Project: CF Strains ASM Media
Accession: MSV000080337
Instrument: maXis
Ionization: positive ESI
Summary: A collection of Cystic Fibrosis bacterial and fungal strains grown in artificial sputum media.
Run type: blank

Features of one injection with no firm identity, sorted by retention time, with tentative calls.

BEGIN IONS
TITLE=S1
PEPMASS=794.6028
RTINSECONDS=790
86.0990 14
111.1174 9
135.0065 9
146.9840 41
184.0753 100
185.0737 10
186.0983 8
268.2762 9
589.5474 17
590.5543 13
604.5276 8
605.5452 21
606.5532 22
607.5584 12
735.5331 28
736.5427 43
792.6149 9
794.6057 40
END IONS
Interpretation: Losses from the precursor: C3H9N to 735.5331. Fragments with one fitting formula: 111.1174 C8H15+.

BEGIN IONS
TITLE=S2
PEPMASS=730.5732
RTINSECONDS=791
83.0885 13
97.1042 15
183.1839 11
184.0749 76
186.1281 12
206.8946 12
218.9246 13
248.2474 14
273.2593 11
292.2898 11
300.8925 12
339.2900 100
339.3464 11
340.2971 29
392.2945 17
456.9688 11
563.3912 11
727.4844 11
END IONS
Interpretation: Fragments: 339.2900 C21H39O3+, 186.1281 C13H16N+. Best ion formula, uncertain: C41H81NO7P+. Likely class: Glycerophospholipids.

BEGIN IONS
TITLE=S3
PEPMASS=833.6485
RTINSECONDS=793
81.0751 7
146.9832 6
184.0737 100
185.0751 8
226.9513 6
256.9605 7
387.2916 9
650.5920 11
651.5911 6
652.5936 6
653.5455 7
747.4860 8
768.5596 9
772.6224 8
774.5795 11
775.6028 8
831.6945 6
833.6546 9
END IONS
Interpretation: Losses from the precursor: C3H9N to 774.5795.

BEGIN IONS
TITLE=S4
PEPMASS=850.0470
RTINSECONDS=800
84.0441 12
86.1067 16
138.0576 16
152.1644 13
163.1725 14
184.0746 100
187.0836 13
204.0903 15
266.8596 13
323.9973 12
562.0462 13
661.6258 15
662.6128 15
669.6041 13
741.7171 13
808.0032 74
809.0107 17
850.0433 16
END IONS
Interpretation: Losses from the precursor: C3H6 to 808.0032. Fragments with one fitting formula: 84.0441 C4H6NO+.
